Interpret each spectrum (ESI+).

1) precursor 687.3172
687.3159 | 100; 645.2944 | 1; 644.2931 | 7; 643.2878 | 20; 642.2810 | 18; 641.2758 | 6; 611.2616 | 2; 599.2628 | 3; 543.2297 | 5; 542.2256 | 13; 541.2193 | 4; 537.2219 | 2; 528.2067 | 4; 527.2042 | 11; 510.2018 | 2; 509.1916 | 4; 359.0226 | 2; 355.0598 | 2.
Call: Best ion formula, uncertain: C39H44N4NaO6+. This ion alone may not settle the call. Estimated probability 0.72. Retention 375 s.
Peak assignments: m/z 687.3159 C39H44N4NaO6+ precursor; m/z 643.2878 C37H40N4NaO5+; m/z 611.2616 C36H36N4NaO4+; m/z 599.2628 C35H36N4NaO4+; m/z 542.2256 C29H33N3NaO6+; m/z 541.2193 C32H30N4NaO3+; m/z 527.2042 C31H28N4NaO3+

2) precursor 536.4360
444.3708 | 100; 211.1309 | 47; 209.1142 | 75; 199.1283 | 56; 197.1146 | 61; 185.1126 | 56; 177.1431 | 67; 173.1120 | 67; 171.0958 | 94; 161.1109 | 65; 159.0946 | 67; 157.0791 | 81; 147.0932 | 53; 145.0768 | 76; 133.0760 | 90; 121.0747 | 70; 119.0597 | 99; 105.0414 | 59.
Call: Fragments with one fitting formula: 133.0760 C8H9N2+, 119.0597 C7H7N2+. Retention 375 s.

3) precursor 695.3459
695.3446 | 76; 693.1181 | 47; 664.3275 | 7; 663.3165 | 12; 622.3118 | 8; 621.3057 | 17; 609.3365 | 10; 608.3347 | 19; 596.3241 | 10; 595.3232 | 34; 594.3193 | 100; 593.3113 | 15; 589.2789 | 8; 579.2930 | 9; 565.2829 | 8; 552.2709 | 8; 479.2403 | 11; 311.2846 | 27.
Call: Composition C40H47N4O7+; not identified further. This scan alone may not settle the call. Retention 376 s.

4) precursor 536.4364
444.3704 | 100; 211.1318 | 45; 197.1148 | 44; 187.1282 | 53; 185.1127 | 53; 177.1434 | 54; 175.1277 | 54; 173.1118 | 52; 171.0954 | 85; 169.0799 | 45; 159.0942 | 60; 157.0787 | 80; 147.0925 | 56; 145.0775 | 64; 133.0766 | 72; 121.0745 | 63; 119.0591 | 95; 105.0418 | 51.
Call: Fragments with one fitting formula: 133.0766 C8H9N2+. Retention 377 s.

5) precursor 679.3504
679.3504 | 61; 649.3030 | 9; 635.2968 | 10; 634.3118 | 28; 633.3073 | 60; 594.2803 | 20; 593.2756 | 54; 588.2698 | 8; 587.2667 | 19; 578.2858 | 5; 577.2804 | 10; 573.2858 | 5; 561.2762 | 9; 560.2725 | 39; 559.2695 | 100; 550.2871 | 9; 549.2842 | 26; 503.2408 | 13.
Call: Best ion formula, uncertain: C40H47N4O6+. Estimated probability 0.58. Retention 380 s.
Peak assignments: m/z 679.3504 C40H47N4O6+ precursor; m/z 649.3030 C38H41N4O6+; m/z 635.2968 C38H41N3O6+•; m/z 633.3073 C38H41N4O5+; m/z 593.2756 C35H37N4O5+; m/z 587.2667 C38H37NO5+•; m/z 577.2804 C35H37N4O4+; m/z 573.2858 C36H37N4O3+; m/z 559.2695 C35H35N4O3+; m/z 549.2842 C34H37N4O3+; m/z 503.2408 C29H33N3O5+•

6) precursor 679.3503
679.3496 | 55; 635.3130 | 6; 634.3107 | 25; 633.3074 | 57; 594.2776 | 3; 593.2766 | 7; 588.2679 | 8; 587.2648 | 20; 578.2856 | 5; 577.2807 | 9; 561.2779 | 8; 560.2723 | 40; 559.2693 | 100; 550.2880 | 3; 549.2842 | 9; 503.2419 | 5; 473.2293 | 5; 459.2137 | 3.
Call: Best ion formula, uncertain: C40H47N4O6+. Estimated probability 0.58. Retention 381 s.
Peak assignments: m/z 679.3496 C40H47N4O6+ precursor; m/z 633.3074 C38H41N4O5+; m/z 593.2766 C35H37N4O5+; m/z 587.2648 C38H37NO5+•; m/z 577.2807 C35H37N4O4+; m/z 559.2693 C35H35N4O3+; m/z 549.2842 C34H37N4O3+; m/z 503.2419 C31H35O6+

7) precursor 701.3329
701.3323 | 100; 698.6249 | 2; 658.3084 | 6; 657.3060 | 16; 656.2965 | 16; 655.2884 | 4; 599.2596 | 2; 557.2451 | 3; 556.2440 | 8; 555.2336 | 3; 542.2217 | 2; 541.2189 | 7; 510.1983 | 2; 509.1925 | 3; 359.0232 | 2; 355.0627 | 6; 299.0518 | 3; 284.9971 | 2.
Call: Losses from the precursor: C2H6O to 655.2884. Retention 382 s.

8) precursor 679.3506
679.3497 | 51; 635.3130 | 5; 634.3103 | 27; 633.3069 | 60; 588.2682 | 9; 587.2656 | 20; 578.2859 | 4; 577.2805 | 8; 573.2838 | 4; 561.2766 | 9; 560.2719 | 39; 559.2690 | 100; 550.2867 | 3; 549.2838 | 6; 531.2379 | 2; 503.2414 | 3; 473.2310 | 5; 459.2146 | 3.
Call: Best ion formula, uncertain: C40H47N4O6+. Estimated probability 0.58. Retention 383 s.
Peak assignments: m/z 679.3497 C40H47N4O6+ precursor; m/z 633.3069 C38H41N4O5+; m/z 587.2656 C38H37NO5+•; m/z 577.2805 C35H37N4O4+; m/z 559.2690 C35H35N4O3+

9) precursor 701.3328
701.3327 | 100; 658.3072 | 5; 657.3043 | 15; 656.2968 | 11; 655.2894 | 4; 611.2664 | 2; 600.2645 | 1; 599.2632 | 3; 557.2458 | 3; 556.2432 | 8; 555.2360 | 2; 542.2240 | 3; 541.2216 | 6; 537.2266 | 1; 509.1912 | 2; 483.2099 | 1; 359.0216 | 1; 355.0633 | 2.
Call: Formula candidates: C40H44F3N4O4+ 0.49. Losses from the precursor: C2H6O to 655.2894. Retention 383 s.

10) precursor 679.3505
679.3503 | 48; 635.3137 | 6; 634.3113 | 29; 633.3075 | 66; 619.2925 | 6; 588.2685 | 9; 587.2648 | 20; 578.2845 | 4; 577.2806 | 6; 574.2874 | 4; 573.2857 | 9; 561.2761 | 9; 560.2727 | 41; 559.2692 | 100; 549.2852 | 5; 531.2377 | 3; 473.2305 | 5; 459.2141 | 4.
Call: Best ion formula, uncertain: C40H47N4O6+. Estimated probability 0.58. Retention 386 s.
Peak assignments: m/z 679.3503 C40H47N4O6+ precursor; m/z 633.3075 C38H41N4O5+; m/z 619.2925 C37H39N4O5+; m/z 587.2648 C38H37NO5+•; m/z 577.2806 C35H37N4O4+; m/z 573.2857 C36H37N4O3+; m/z 559.2692 C35H35N4O3+; m/z 549.2852 C34H37N4O3+

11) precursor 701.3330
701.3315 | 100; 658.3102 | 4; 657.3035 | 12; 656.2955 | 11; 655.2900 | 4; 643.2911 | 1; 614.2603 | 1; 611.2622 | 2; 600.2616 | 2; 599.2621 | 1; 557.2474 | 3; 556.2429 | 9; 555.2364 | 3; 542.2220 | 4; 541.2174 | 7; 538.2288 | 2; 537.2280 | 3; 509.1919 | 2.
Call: C40H46N4NaO6+; most likely C40H46N4O6 as [M+Na]+. No structure assigned. This ion alone may not settle the call. Estimated probability 0.80. Retention 387 s.
Peak assignments: m/z 701.3315 C40H46N4NaO6+ precursor; m/z 658.3102 C38H43N4NaO5+•; m/z 657.3035 C38H42N4NaO5+; m/z 656.2955 C38H41N4NaO5+•; m/z 655.2900 C38H40N4NaO5+; m/z 614.2603 C36H37N3NaO5+; m/z 611.2622 C36H36N4NaO4+; m/z 599.2621 C35H36N4NaO4+; m/z 555.2364 C33H32N4NaO3+; m/z 541.2174 C29H32N3NaO6+•

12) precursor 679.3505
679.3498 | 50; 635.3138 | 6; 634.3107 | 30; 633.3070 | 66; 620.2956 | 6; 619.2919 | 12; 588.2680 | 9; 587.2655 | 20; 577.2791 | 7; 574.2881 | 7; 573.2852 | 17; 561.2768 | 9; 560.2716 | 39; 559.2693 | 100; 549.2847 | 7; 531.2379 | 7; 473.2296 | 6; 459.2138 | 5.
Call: Best ion formula, uncertain: C40H47N4O6+. Estimated probability 0.58. Retention 388 s.
Peak assignments: m/z 679.3498 C40H47N4O6+ precursor; m/z 633.3070 C38H41N4O5+; m/z 619.2919 C37H39N4O5+; m/z 587.2655 C38H37NO5+•; m/z 577.2791 C35H37N4O4+; m/z 573.2852 C36H37N4O3+; m/z 559.2693 C35H35N4O3+; m/z 549.2847 C34H37N4O3+; m/z 531.2379 C33H31N4O3+

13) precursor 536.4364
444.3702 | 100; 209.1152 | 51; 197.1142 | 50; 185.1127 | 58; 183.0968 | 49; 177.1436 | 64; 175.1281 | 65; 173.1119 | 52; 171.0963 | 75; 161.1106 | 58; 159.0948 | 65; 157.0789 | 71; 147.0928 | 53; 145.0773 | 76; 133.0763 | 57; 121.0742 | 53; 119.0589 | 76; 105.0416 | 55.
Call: Fragments with one fitting formula: 133.0763 C8H9N2+. Retention 388 s.

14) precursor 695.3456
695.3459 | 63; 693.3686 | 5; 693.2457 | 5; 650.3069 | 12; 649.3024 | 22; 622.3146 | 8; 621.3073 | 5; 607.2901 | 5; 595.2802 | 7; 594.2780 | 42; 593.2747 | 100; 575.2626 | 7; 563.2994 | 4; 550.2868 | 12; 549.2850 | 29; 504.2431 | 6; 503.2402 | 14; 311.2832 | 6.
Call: C40H47N4O7+; most likely C40H46N4O7 as [M+H]+. No structure assigned. This scan alone may not settle the call. Estimated probability 0.72. Retention 388 s.
Possible structures for C40H46N4O7 [M+H]+ (probability): C=Cc1c(C)c2cc3nc(c4c5[nH]c(cc6nc(cc1[nH]2)C(C)=C6CC)c(C)c5C(=O)OC4(OCC)C(=O)OC)C(CCC(=O)OCCC)C3C (in silico): 11%; something else: 89%
Peak assignments: m/z 695.3459 C40H47N4O7+ precursor; m/z 649.3024 C38H41N4O6+; m/z 621.3073 C37H41N4O5+; m/z 607.2901 C36H39N4O5+; m/z 593.2747 C35H37N4O5+; m/z 503.2402 C29H33N3O5+•

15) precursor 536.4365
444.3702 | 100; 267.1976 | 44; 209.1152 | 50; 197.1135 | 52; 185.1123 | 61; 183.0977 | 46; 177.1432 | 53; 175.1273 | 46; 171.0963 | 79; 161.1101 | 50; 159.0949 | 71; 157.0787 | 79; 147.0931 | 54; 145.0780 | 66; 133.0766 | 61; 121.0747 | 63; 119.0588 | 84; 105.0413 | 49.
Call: Fragments with one fitting formula: 133.0766 C8H9N2+. Retention 389 s.

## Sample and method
Source: Moorena bouillonii
Mass spectrometer: impact HD
Setting: Lakshadweep Islands
Shrimp association: shrimp
Material: cyanobacterial biomass
Latitude and longitude as deposited: 10.55 N, 72.62 E
Extract: dichloromethane-methanol (2:1)
Title: Moorena bouillonii extracts
Repository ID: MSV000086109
